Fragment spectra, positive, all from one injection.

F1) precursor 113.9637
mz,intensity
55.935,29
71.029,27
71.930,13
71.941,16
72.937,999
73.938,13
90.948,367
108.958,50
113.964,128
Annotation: Likely iron adduct ion: FeC2H4NO+. Retention time: 3.7 min.

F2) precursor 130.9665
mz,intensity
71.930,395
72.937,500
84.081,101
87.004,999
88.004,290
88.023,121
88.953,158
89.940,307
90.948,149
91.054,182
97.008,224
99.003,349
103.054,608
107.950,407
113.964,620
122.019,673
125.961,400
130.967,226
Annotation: Likely iron adduct ion: FeC2H5NO2+. Retention time: 3.8 min.

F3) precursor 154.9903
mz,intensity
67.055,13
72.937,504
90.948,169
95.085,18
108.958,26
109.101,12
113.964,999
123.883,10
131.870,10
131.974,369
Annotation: Reads as inorganic or metal-containing ion. Retention time: 3.9 min.

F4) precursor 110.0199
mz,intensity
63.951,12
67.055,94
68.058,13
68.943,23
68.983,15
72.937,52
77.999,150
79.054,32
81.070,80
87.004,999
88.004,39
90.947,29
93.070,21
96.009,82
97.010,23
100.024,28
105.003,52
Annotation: No formula scored well. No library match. Retention time: 3.9 min.

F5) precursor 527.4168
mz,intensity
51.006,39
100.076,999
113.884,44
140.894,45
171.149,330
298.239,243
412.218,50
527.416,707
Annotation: Fragments with one fitting formula: 171.149 C9H19N2O+, 100.076 C5H10NO+. No formula scored well. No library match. Retention time: 4.1 min.

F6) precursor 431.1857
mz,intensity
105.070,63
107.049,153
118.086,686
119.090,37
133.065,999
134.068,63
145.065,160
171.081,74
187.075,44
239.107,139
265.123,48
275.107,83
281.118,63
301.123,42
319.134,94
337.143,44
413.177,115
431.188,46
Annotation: The ion is C27H27O5+. A better scan would help confirm this. Retention time: 4.1 min.
Peak assignments: 105.070 C8H9+ | 107.049 C7H7O+ | 133.065 C9H9O+ | 145.065 C10H9O+ | 171.081 C12H11O+ | 187.075 C12H11O2+ | 239.107 C16H15O2+ (loss of C11H12O3) | 265.123 C18H17O2+ (loss of C9H10O3) | 275.107 C19H15O2+ (loss of C8H12O3) | 281.118 C18H17O3+ (loss of C9H10O2) | 301.123 C21H17O2+ (loss of C6H10O3) | 337.143 C21H21O4+ (loss of C6H6O) | 431.188 C27H27O5+ (precursor)

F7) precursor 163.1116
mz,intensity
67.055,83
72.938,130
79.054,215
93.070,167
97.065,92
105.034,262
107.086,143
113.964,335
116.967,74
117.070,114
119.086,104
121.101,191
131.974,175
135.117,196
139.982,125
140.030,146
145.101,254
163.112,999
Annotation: The ion is C11H15O+. Retention time: 4.1 min.
Peak assignments: 67.055 C5H7+ (loss of C6H8O) | 79.054 C6H7+ (loss of C5H8O) | 93.070 C7H9+ (loss of C4H6O) | 97.065 C6H9O+ (loss of C5H6) | 105.034 C7H5O+ (loss of C4H10) | 107.086 C8H11+ (loss of C3H4O) | 117.070 C9H9+ (loss of C2H6O) | 119.086 C9H11+ (loss of C2H4O) | 121.101 C9H13+ (loss of C2H2O) | 135.117 C10H15+ (loss of CO) | 145.101 C11H13+ (loss of H2O) | 163.112 C11H15O+ (precursor)

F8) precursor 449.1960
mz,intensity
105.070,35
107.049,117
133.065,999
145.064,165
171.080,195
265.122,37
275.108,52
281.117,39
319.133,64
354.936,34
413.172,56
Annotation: C27H29O6+; most likely C27H28O6 as [M+H]+. No structure assigned. Retention time: 4.1 min.
Peak assignments: 107.049 C7H7O+ | 133.065 C9H9O+ | 145.064 C10H9O+ | 171.080 C12H11O+ | 275.108 C19H15O2+ (loss of C8H14O4) | 319.133 C21H19O3+ (loss of C6H10O3)

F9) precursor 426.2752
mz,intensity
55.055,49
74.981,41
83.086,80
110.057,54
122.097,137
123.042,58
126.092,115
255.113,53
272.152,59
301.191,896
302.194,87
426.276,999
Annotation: Tentative composition C25H36N3O3+. Retention time: 4.1 min.
Peak assignments: 55.055 C4H7+ | 83.086 C6H11+ | 122.097 C8H12N+ | 126.092 C7H12NO+ | 255.113 C15H15N2O2+ (loss of C10H21NO) | 301.191 C18H25N2O2+ (loss of C7H11NO) | 426.276 C25H36N3O3+ (precursor)

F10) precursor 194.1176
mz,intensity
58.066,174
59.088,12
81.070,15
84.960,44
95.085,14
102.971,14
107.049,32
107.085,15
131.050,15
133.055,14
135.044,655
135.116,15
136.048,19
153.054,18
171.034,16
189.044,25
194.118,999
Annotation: [M]+ of C11H16NO2; best candidate, uncertain: (4-carboxyphenyl)methyl-trimethylazanium, C[N+](C)(C)Cc1ccc(C(=O)O)cc1. Retention time: 4.2 min.
Ranked candidates for C11H16NO2 [M]+: (4-carboxyphenyl)methyl-trimethylazanium, C[N+](C)(C)Cc1ccc(C(=O)O)cc1 56% | (3-carboxyphenyl)methyl-trimethylazanium, C[N+](C)(C)Cc1cccc(C(=O)O)c1 6% | something else 38%
Peak assignments: 58.066 C3H8N+ (loss of C8H8O2) | 107.049 C7H7O+ (loss of C4H9NO) | 135.044 C8H7O2+ (loss of C3H9N) | 194.118 C11H16NO2+ (precursor)

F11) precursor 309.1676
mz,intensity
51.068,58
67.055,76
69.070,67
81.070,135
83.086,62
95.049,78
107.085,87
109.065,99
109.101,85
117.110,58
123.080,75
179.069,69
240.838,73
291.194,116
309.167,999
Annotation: Tentative composition C15H26NaO5+. A better scan would help confirm this. Retention time: 4.2 min.
Peak assignments: 67.055 C5H7+ | 69.070 C5H9+ | 81.070 C6H9+ | 83.086 C6H11+ | 95.049 C6H7O+ | 107.085 C8H11+ | 109.065 C7H9O+ | 109.101 C8H13+ | 123.080 C8H11O+ (loss of C7H15NaO4) | 309.167 C15H26NaO5+ (precursor)

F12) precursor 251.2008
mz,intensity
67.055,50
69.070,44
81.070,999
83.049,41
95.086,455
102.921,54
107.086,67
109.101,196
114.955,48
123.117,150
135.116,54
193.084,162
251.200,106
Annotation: C16H27O2+; most likely C16H26O2 as [M+H]+. No structure assigned. Retention time: 4.3 min.
Peak assignments: 67.055 C5H7+ (loss of C11H20O2) | 69.070 C5H9+ (loss of C11H18O2) | 81.070 C6H9+ (loss of C10H18O2) | 83.049 C5H7O+ (loss of C11H20O) | 95.086 C7H11+ (loss of C9H16O2) | 107.086 C8H11+ (loss of C8H16O2) | 109.101 C8H13+ (loss of C8H14O2) | 123.117 C9H15+ (loss of C7H12O2) | 135.116 C10H15+ (loss of C6H12O2) | 251.200 C16H27O2+ (precursor)

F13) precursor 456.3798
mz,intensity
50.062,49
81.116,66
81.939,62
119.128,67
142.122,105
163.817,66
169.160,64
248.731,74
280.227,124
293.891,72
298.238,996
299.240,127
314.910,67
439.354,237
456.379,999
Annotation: C25H50N3O4+; most likely C25H49N3O4 as [M+H]+. No structure assigned. A better scan would help confirm this. Retention time: 4.3 min.
Peak assignments: 142.122 C8H16NO+ | 280.227 C17H30NO2+ (loss of C8H20N2O2) | 298.238 C17H32NO3+ (loss of C8H18N2O) | 439.354 C25H47N2O4+ (loss of NH3) | 456.379 C25H50N3O4+ (precursor)

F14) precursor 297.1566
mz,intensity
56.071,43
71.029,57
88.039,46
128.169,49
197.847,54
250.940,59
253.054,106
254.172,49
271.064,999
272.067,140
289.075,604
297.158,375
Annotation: Likely magnesium adduct ion: MgC9H27N3O4S+. Retention time: 4.4 min.

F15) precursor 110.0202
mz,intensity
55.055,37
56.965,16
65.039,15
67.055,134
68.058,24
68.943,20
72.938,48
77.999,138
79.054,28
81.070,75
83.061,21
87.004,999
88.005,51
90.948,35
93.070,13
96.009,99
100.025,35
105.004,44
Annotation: No formula scored well. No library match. Retention time: 4.4 min.

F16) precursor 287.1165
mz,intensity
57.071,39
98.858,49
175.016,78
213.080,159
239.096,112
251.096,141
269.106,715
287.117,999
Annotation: Reads as metal adduct ion. Retention time: 4.5 min.

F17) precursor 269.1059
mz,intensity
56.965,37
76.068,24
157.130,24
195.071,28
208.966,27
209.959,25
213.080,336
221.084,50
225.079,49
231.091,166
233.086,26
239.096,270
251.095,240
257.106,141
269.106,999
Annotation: Reads as metal adduct ion. Retention time: 4.5 min.

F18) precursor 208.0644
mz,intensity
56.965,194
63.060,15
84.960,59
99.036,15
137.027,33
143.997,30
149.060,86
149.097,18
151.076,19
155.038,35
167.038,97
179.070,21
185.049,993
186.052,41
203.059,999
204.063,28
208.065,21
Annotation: Likely calcium adduct ion: CaC9H14NO2+. Retention time: 4.5 min.

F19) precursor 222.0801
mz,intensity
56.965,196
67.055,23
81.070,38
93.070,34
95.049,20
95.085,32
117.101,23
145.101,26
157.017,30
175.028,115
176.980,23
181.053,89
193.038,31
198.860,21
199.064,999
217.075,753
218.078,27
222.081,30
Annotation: Likely calcium adduct ion: CaC10H16NO2+. Retention time: 4.5 min.

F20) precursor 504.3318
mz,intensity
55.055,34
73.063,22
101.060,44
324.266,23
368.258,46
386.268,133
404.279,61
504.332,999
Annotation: C29H46NO6+; most likely C29H45NO6 as [M+H]+. No structure assigned. Retention time: 4.5 min.
Peak assignments: 55.055 C4H7+ | 101.060 C5H9O2+ | 368.258 C24H34NO2+ (loss of C5H12O4) | 386.268 C24H36NO3+ (loss of C5H10O3) | 504.332 C29H46NO6+ (precursor)

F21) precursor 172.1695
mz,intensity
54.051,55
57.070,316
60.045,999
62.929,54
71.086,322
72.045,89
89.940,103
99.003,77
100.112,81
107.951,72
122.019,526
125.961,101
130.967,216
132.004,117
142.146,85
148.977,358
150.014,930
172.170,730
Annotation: C10H22NO+; most likely C10H21NO as [M+H]+. No structure assigned. Retention time: 4.6 min.

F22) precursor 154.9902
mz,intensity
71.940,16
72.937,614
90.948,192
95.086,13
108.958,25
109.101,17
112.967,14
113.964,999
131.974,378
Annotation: Reads as inorganic or metal-containing ion. Retention time: 4.6 min.

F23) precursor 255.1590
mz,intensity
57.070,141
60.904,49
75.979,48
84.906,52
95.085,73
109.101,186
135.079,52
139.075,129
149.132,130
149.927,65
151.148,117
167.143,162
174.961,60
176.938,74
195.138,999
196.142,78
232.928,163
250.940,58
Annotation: C14H23O4+; most likely C14H22O4 as [M+H]+. No structure assigned. Retention time: 4.7 min.
Peak assignments: 57.070 C4H9+ (loss of C10H14O4) | 95.085 C7H11+ (loss of C7H12O4) | 109.101 C8H13+ (loss of C6H10O4) | 139.075 C8H11O2+ (loss of C6H12O2) | 149.132 C11H17+ (loss of C3H6O4) | 151.148 C11H19+ (loss of C3H4O4) | 167.143 C11H19O+ (loss of C3H4O3) | 195.138 C12H19O2+ (loss of C2H4O2)

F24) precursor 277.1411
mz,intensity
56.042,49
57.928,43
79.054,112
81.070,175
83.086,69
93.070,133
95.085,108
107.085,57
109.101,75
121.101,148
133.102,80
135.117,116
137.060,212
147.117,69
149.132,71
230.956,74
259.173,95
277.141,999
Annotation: C14H22NaO4+; most likely C14H22O4 as [M+Na]+. No structure assigned. Another ion of the same compound would help confirm this. Retention time: 4.7 min.
Peak assignments: 79.054 C6H7+ (loss of C8H15NaO4) | 81.070 C6H9+ (loss of C8H13NaO4) | 83.086 C6H11+ (loss of C8H11NaO4) | 93.070 C7H9+ (loss of C7H13NaO4) | 95.085 C7H11+ (loss of C7H11NaO4) | 107.085 C8H11+ (loss of C6H11NaO4) | 109.101 C8H13+ (loss of C6H9NaO4) | 121.101 C9H13+ (loss of C5H9NaO4) | 133.102 C10H13+ (loss of C4H9NaO4) | 135.117 C10H15+ (loss of C4H7NaO4) | 137.060 C8H9O2+ (loss of C6H13NaO2) | 147.117 C11H15+ (loss of C3H7NaO4) | 149.132 C11H17+ (loss of C3H5NaO4) | 277.141 C14H22NaO4+ (precursor)

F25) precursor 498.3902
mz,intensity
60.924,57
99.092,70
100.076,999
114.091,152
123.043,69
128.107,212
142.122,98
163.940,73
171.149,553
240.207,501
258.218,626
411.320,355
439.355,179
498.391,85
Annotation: Tentative composition C27H52N3O5+. Retention time: 4.9 min.
Peak assignments: 99.092 C5H11N2+ | 100.076 C5H10NO+ | 114.091 C6H12NO+ | 128.107 C7H14NO+ | 142.122 C8H16NO+ | 171.149 C9H19N2O+ | 240.207 C13H26N3O+ | 258.218 C13H28N3O2+ | 498.391 C27H52N3O5+ (precursor)

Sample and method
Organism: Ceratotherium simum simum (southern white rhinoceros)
Acquired on: Q Exactive
Material: feces
Sex: female
Extract: methanol-water (1:1)
Latitude and longitude as deposited: 32.88 N, 117.23 W
Method: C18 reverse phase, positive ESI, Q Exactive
Health: healthy
Setting: zoo
Study: SD Zoo - Rhino fecal samples 2019
